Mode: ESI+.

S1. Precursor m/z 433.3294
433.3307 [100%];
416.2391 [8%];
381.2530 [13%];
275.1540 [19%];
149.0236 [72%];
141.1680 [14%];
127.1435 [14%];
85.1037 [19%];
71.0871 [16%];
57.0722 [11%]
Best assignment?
The ion is C27H45O4+. This scan alone may not settle the call. Eluted at 5.2 min.

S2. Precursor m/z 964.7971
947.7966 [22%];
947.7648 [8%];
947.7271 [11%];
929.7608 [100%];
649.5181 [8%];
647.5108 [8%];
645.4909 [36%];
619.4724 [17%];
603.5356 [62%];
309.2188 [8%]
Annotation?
Tentative composition C61H106NO7+. This scan alone may not settle the call. Confidence 0.87. Eluted at 9.4 min.
Annotated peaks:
947.7966: C61H105NO6+•
929.7608: C61H101O6+ loss of H2O + NH3
649.5181: C43H69O4+
619.4724: C41H63O4+
603.5356: C39H71O4+

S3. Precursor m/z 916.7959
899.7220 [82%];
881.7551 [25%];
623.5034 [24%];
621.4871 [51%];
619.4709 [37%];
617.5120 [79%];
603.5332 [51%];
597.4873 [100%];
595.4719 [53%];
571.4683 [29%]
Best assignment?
The ion is C57H106NO7+. Eluted at 9.6 min.

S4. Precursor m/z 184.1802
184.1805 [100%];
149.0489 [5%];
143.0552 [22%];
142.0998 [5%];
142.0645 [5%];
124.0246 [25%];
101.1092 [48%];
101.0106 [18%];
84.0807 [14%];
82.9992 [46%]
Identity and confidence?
Tentative composition C10H22N3+. This scan alone may not settle the call. Eluted at 18.1 min.

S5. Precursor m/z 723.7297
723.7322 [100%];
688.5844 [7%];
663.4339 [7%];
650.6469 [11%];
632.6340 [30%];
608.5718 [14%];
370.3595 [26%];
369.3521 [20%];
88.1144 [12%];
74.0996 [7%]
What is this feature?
Tentative formulas, best first: C46H95N2O3+ 0.11. Eluted at 8.9 min.

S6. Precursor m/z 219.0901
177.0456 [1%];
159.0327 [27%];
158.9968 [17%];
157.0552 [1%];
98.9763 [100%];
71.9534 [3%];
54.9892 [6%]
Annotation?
Likely metal adduct ion. Confidence 0.71. Eluted at 18.0 min.

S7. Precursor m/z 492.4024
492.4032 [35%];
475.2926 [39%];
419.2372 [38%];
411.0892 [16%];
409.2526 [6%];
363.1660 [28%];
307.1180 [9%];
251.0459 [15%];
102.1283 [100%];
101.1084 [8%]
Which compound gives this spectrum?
Tentative composition C28H55NNaO4+. This ion alone may not settle the call. Eluted at 7.8 min.

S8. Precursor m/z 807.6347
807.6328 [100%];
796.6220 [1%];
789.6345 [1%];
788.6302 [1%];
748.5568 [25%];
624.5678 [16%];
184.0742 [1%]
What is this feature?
The ion is C45H89N2NaO6P+. This scan alone may not settle the call. Eluted at 7.1 min.

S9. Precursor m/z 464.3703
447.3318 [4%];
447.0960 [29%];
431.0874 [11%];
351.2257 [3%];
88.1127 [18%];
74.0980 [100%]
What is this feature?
Tentative composition C28H50NO4+. This scan alone may not settle the call. Eluted at 8.0 min.

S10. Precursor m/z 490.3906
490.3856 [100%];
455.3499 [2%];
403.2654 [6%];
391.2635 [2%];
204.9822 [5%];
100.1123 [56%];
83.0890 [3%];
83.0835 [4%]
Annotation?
Fragments with one fitting formula: 100.1123 C6H14N+. Tentative formulas, best first: C30H52NO4+ 0.25. Eluted at 8.5 min.

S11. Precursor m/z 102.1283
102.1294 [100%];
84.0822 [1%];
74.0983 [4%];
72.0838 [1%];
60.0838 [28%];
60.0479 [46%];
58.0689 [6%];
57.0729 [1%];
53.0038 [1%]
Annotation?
Tentative composition C6H16N+. Eluted at 7.9 min.

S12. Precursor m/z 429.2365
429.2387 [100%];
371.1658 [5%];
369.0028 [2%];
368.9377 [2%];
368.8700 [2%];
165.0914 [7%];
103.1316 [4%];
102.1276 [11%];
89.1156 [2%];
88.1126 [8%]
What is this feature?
Fragments with one fitting formula: 102.1276 C6H16N+, 88.1126 C5H14N+. Tentative formulas, best first: C24H33N2O5+ 0.09. Eluted at 12.3 min.

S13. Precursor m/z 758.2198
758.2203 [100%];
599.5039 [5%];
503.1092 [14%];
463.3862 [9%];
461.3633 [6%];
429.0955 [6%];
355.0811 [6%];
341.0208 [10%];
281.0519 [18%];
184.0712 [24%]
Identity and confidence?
Likely siloxane background ion. Confidence 0.95. Eluted at 8.7 min.

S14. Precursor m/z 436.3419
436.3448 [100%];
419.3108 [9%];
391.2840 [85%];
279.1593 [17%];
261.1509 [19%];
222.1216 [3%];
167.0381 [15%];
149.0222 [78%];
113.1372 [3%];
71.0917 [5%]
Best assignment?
The ion is C26H46NO4+. This scan alone may not settle the call. Eluted at 7.5 min.

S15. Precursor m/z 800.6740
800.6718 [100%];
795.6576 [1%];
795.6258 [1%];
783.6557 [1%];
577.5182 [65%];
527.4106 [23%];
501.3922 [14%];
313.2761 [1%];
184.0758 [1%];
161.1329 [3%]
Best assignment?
Tentative composition C50H90NO6+. Eluted at 9.6 min.
Annotated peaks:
800.6718: precursor
577.5182: C37H69O4+
527.4106: C34H55O4+
501.3922: C32H53O4+
161.1329: C12H17+

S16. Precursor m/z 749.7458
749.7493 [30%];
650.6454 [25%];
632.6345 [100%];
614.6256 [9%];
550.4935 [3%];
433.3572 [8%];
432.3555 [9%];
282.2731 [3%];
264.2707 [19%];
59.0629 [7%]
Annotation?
Likely the lipid Cer 48:2;O2 (C48H93NO3, [M+NH4]+). Confidence 0.90. Eluted at 8.8 min.
Annotated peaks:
749.7493: precursor
650.6454: C42H84NO3+ loss of C6H13N
632.6345: C42H82NO2+
264.2707: C18H34N+

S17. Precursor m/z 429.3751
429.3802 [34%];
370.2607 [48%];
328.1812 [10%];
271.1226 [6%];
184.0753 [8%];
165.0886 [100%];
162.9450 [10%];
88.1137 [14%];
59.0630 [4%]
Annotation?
The ion is C29H49O2+. This scan alone may not settle the call. Eluted at 5.2 min.

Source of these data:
Sample: method: reversed-phase LC-MS, positive mode, QTOF; run type: pooled QC
Project: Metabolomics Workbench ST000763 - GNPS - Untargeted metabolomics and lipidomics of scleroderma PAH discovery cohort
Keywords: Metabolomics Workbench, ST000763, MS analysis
